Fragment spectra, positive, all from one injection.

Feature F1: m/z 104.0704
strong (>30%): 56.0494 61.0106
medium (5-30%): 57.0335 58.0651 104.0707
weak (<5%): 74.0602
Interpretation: Assigned ions: 57.0335 C3H5O+, 56.0494 C3H6N+. Likely formula C4H9NO2 ([M+H]+, ion C4H10NO2+). tR 11.9 min. Energy setting: 50.
Chance of each structure for C4H9NO2 [M+H]+: (3-aminooxetan-3-yl)methanol, NC1(CO)COC1: 0.11; not listed: 0.89

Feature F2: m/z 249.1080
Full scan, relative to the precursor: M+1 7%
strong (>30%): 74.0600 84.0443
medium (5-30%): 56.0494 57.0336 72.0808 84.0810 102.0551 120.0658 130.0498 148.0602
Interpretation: Main product ions: 84.0443 C4H6NO+, 74.0600 C3H8NO+, 56.0494 C3H6N+. [M+H]+ of C9H16N2O6; probably Thr-Glu, CC(O)C(N)C(=O)NC(CCC(=O)O)C(=O)O or a near isomer. Likely class: Carboxylic acids and derivatives. tR 11.9 min. Energy setting: 50.
Chance of each structure for C9H16N2O6 [M+H]+: Thr-Glu, CC(O)C(N)C(=O)NC(CCC(=O)O)C(=O)O: 0.71; not listed: 0.29

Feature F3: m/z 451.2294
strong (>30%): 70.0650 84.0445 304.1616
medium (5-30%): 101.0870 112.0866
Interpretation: [M+H]+ of C20H30N6O6; a weak lead is Arg-Glu-Phe, NC(N)=NCCCC(N)C(=O)NC(CCC(=O)O)C(=O)NC(Cc1ccccc1)C(=O)O or something close to it. This scan alone may not settle the call. tR 12.0 min. Energy setting: 50.
Chance of each structure for C20H30N6O6 [M+H]+: Arg-Glu-Phe, NC(N)=NCCCC(N)C(=O)NC(CCC(=O)O)C(=O)NC(Cc1ccccc1)C(=O)O: 0.58; not listed: 0.42

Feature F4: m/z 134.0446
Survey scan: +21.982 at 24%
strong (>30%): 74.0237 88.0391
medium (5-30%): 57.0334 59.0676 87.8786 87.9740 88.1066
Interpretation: Peaks explained: 88.0391 C3H6NO2+, 74.0237 C2H4NO2+, 57.0334 C3H5O+. Tentatively Aspartic acid, NC(CC(=O)O)C(=O)O (C4H7NO4, [M+H]+). Likely class: Carboxylic acids and derivatives. tR 11.9 min. Energy setting: 50.
Chance of each structure for C4H7NO4 [M+H]+: Aspartic acid, NC(CC(=O)O)C(=O)O: 0.61; Iminodiacetic acid, O=C(O)CNCC(=O)O: 0.04; 3-[formyl(hydroxy)amino]propanoic acid, O=CN(O)CCC(=O)O: 0.03; not listed: 0.32

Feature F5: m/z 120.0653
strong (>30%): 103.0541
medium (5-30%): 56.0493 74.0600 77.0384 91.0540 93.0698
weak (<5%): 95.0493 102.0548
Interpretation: Assigned ions: 102.0548 C4H8NO2+, 74.0600 C3H8NO+, 56.0493 C3H6N+. Composition C4H10NO3+; not identified further. The spectrum may be mixed. tR 12.0 min. Energy setting: 50.

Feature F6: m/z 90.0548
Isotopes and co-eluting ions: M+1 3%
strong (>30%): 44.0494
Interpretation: Likely formula C3H7NO2 ([M+H]+, ion C3H8NO2+). tR 12.0 min. Energy setting: 50.
Chance of each structure for C3H7NO2 [M+H]+: Alanine, CC(N)C(=O)O: 0.30; not listed: 0.70

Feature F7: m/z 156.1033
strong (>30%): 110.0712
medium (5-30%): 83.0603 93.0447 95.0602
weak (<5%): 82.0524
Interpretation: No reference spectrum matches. No formula scored well. The spectrum may be mixed. tR 12.0 min. Energy setting: 50.

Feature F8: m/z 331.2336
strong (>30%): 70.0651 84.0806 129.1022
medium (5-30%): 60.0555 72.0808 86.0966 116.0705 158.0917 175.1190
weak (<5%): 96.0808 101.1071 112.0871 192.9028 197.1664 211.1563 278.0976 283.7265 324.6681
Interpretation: Main product ions: 129.1022 C6H13N2O+, 84.0806 C5H10N+, 70.0651 C4H8N+. [M+H]+ of C15H30N4O4; a weak lead is Lys-Leu-Ala, CC(C)CC(NC(=O)C(N)CCCCN)C(=O)NC(C)C(=O)O or something close to it. The spectrum may be mixed. tR 11.9 min. Energy setting: 50.
Chance of each structure for C15H30N4O4 [M+H]+: Lys-Ile-Ala, CCC(C)C(NC(=O)C(N)CCCCN)C(=O)NC(C)C(=O)O: 0.18; Lys-Leu-Ala, CC(C)CC(NC(=O)C(N)CCCCN)C(=O)NC(C)C(=O)O: 0.04; not listed: 0.78

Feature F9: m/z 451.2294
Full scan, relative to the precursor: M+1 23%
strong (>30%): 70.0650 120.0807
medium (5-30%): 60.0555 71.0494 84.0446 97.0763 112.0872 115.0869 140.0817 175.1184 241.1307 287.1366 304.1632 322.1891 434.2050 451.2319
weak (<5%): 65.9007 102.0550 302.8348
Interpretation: Main product ions: 120.0807 C8H10N+, 84.0446 C4H6NO+, 70.0650 C4H8N+. [M+H]+ of C20H30N6O6; a weak lead is Arg-Phe-Glu, NC(N)=NCCCC(N)C(=O)NC(Cc1ccccc1)C(=O)NC(CCC(=O)O)C(=O)O or something close to it. tR 11.9 min. Energy setting: 50.

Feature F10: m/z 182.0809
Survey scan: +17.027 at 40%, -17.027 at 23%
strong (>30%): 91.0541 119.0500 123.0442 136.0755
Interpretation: Assigned ions: 136.0755 C8H10NO+, 123.0442 C7H7O2+, 91.0541 C7H7+. [M+H]+ of C9H11NO3; a weak lead is Tyrosine, NC(Cc1ccc(O)cc1)C(=O)O or something close to it. tR 11.9 min. Energy setting: 50.
Chance of each structure for C9H11NO3 [M+H]+: Tyrosine, NC(Cc1ccc(O)cc1)C(=O)O: 0.48; 3-Hydroxyphenylalanine, NC(Cc1cccc(O)c1)C(=O)O: 0.05; o-Tyrosine, NC(Cc1ccccc1O)C(=O)O: 0.04; not listed: 0.43

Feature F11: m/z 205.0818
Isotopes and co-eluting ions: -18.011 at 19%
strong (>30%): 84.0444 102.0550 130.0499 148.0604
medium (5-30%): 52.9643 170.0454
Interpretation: Fragments: 130.0499 C5H8NO3+, 102.0550 C4H8NO2+, 84.0444 C4H6NO+. [M+H]+ of C7H12N2O5; a weak lead is glycyl-glutamate, NCC(=O)NC(CCC(=O)O)C(=O)O or something close to it. Likely class: Carboxylic acids and derivatives. tR 12.0 min. Energy setting: 50.
Chance of each structure for C7H12N2O5 [M+H]+: glycyl-glutamate, NCC(=O)NC(CCC(=O)O)C(=O)O: 0.69; not listed: 0.31

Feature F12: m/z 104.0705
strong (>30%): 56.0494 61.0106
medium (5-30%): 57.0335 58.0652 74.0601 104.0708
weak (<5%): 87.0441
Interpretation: Main product ions: 58.0652 C3H8N+, 56.0494 C3H6N+. Likely formula C4H9NO2 ([M+H]+, ion C4H10NO2+). tR 12.0 min. Energy setting: 50.
Chance of each structure for C4H9NO2 [M+H]+: (3-aminooxetan-3-yl)methanol, NC1(CO)COC1: 0.11; not listed: 0.89

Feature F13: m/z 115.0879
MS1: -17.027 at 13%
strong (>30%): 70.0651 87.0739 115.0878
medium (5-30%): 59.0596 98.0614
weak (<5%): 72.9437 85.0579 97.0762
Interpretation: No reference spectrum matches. No formula scored well. Mass differences fit NH3 to 98.0614. Low-mass fragments fit 70.0651 C4H8N+. tR 12.0 min. Energy setting: 50.

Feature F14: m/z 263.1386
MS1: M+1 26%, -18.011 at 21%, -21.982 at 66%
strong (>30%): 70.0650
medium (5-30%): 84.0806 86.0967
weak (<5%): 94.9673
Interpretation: Main product ions: 86.0967 C5H12N+, 84.0806 C5H10N+, 70.0650 C4H8N+. Likely formula C14H18N2O3 ([M+H]+, ion C14H19N2O3+). tR 11.9 min. Energy setting: 50.

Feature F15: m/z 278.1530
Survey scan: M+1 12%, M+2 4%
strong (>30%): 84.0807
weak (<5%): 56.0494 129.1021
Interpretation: Fragments: 129.1021 C6H13N2O+, 84.0807 C5H10N+, 56.0494 C3H6N+. [M+H]+ of C11H23N3O3S; a weak lead is Lys-Met, CSCCC(NC(=O)C(N)CCCCN)C(=O)O or something close to it. Likely class: Carboxylic acids and derivatives. tR 11.9 min. Energy setting: 50.
Chance of each structure for C11H23N3O3S [M+H]+: Lys-Met, CSCCC(NC(=O)C(N)CCCCN)C(=O)O: 0.43; methionyllysine, CSCCC(N)C(=O)NC(CCCCN)C(=O)O: 0.05; not listed: 0.52

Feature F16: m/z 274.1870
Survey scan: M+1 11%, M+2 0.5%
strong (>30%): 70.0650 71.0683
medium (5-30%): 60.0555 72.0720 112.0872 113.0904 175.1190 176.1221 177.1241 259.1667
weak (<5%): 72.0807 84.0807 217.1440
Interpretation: Fragment formulas: 177.1241 C7H17N2O3+, 175.1190 C6H15N4O2+, 112.0872 C5H10N3+, 72.0807 C4H10N+, 70.0650 C4H8N+. Likely formula C11H23N5O3 ([M+H]+, ion C11H24N5O3+). Likely class: Carboxylic acids and derivatives. tR 11.9 min. Energy setting: 50.

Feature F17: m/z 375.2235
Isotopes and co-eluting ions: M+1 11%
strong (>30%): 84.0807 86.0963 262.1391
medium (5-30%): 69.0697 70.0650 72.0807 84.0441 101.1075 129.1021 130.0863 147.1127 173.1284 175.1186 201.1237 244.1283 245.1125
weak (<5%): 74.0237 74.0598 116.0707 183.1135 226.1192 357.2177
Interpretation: Likely formula C16H30N4O6 ([M+H]+, ion C16H31N4O6+). tR 11.9 min. Energy setting: 50.
Chance of each structure for C16H30N4O6 [M+H]+: isoleucylaspartyllysine, CCC(C)C(N)C(=O)NC(CC(=O)O)C(=O)NC(CCCCN)C(=O)O: 0.24; leucylaspartyllysine, CC(C)CC(N)C(=O)NC(CC(=O)O)C(=O)NC(CCCCN)C(=O)O: 0.07; not listed: 0.69

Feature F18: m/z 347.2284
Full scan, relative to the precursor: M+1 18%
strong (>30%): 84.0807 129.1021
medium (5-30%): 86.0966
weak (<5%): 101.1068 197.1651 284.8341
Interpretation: Assigned ions: 129.1021 C6H13N2O+, 86.0966 C5H12N+, 84.0807 C5H10N+. [M+H]+ of C15H30N4O5; a weak lead is Lys-Leu-Ser, CC(C)CC(NC(=O)C(N)CCCCN)C(=O)NC(CO)C(=O)O or something close to it. Likely class: Polypeptides. tR 11.9 min. Energy setting: 50.
Chance of each structure for C15H30N4O5 [M+H]+: Lys-Leu-Ser, CC(C)CC(NC(=O)C(N)CCCCN)C(=O)NC(CO)C(=O)O: 0.21; Lys-Ile-Ser, CCC(C)C(NC(=O)C(N)CCCCN)C(=O)NC(CO)C(=O)O: 0.05; not listed: 0.74

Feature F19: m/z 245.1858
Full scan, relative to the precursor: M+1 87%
strong (>30%): 84.0807
medium (5-30%): 86.0963 129.1026
weak (<5%): 56.0494 70.0650
Interpretation: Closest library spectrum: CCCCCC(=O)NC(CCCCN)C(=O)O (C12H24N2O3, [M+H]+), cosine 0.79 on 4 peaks; too weak to name it. No formula scored well. Low-mass fragments fit 129.1026 C6H13N2O+, 86.0963 C5H12N+, 84.0807 C5H10N+. tR 12.0 min. Energy setting: 50.

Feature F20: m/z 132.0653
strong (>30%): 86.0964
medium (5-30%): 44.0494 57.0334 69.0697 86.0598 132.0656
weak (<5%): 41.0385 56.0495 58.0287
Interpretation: Assigned ions: 86.0598 C4H8NO+, 57.0334 C3H5O+, 44.0494 C2H6N+. Composition C5H10NO3+; not identified further. Much of the strong signal is not assigned to this ion. The spectrum may be mixed. tR 11.9 min. Energy setting: 50.

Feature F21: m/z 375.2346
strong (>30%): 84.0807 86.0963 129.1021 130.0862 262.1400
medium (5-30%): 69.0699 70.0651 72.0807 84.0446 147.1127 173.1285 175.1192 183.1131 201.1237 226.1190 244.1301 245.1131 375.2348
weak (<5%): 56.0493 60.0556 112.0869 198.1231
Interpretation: Assigned ions: 262.1400 C10H20N3O5+, 147.1127 C6H15N2O2+, 130.0862 C6H12NO2+, 129.1021 C6H13N2O+, 86.0963 C5H12N+, 84.0807 C5H10N+. Likely formula C15H30N6O5 ([M+H]+, ion C15H31N6O5+). The spectrum may be mixed. tR 11.9 min. Energy setting: 50.

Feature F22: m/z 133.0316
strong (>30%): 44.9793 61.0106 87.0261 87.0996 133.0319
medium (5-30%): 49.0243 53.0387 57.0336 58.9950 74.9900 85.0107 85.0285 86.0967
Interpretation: Fragments: 87.0261 C4H7S+, 85.0285 C4H5O2+, 61.0106 C2H5S+, 58.9950 C2H3S+, 57.0336 C3H5O+, 44.9793 CHS+. Likely formula C5H8O2S ([M+H]+, ion C5H9O2S+). The spectrum may be mixed. tR 11.9 min. Energy setting: 50.
Chance of each structure for C5H8O2S [M+H]+: 3-methylsulfanyloxolan-2-one, CSC1CCOC1=O: 0.19; not listed: 0.81

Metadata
Organism: Escherichia coli
MS platform: Thermo Orbitrap Exploris 240
Sample: time: 4 h; dose: 4x MIC; material: culture supernatant; strain: clinical isolate
Project: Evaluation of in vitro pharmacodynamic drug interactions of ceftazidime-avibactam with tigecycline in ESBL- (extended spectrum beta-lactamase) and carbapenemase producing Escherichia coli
